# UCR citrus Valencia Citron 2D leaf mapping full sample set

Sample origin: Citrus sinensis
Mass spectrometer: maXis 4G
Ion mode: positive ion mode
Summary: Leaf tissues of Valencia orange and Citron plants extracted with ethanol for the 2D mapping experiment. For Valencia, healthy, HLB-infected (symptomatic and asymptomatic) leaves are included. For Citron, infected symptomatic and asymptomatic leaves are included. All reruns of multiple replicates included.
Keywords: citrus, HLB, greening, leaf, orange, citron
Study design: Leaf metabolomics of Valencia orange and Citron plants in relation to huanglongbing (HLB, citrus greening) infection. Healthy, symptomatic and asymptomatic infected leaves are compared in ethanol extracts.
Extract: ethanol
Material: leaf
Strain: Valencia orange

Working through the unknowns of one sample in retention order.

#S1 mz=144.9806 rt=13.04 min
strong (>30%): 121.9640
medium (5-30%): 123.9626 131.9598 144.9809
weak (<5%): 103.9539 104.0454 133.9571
Reads as inorganic or metal-containing ion. (p = 0.80)

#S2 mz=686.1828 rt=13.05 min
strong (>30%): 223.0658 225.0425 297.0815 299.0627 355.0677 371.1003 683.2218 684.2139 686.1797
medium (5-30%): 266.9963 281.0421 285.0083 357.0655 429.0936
Reads as siloxane background ion. (p = 0.95)

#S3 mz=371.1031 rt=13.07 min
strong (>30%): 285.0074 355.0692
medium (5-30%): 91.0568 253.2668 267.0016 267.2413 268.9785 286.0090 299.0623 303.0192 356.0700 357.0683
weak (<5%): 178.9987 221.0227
Reads as siloxane background ion. (p = 0.95)

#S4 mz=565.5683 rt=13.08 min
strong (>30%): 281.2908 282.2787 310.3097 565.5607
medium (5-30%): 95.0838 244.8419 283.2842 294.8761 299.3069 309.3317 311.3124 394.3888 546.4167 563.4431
Likely N-[2-(hexadecanoylamino)ethyl]octadecanamide, CCCCCCCCCCCCCCCCCC(=O)NCCNC(=O)CCCCCCCCCCCCCCC or a close isomer (C36H72N2O2, [M+H]+). This scan alone may not settle the call. (p = 0.74).
Possible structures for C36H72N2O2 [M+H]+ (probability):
N-[2-(hexadecanoylamino)ethyl]octadecanamide, CCCCCCCCCCCCCCCCCC(=O)NCCNC(=O)CCCCCCCCCCCCCCC, p=0.74
none of these, p=0.26

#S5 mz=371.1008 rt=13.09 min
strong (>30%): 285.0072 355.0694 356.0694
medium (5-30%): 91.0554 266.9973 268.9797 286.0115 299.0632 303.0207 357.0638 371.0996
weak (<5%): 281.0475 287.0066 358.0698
Reads as siloxane background ion. (p = 0.95)

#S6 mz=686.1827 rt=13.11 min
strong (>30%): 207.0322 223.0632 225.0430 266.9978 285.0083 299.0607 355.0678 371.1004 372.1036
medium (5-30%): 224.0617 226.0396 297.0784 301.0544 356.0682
Reads as siloxane background ion. This scan alone may not settle the call. (p = 0.93)

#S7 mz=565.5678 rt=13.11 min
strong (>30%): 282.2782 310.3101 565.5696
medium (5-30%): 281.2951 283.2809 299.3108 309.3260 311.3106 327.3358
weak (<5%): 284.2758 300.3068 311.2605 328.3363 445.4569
Likely N-[2-(hexadecanoylamino)ethyl]octadecanamide, CCCCCCCCCCCCCCCCCC(=O)NCCNC(=O)CCCCCCCCCCCCCCC or a close isomer (C36H72N2O2, [M+H]+). (p = 0.72).
Possible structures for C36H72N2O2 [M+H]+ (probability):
N-[2-(hexadecanoylamino)ethyl]octadecanamide, CCCCCCCCCCCCCCCCCC(=O)NCCNC(=O)CCCCCCCCCCCCCCC, p=0.72
none of these, p=0.28

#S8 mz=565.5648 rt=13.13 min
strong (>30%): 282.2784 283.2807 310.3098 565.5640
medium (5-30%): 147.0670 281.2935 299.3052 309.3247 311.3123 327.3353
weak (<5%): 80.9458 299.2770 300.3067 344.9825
Likely N-[2-(hexadecanoylamino)ethyl]octadecanamide, CCCCCCCCCCCCCCCCCC(=O)NCCNC(=O)CCCCCCCCCCCCCCC or a close isomer (C36H72N2O2, [M+H]+). (p = 0.72).
Possible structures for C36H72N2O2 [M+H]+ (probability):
N-[2-(hexadecanoylamino)ethyl]octadecanamide, CCCCCCCCCCCCCCCCCC(=O)NCCNC(=O)CCCCCCCCCCCCCCC, p=0.72
none of these, p=0.28
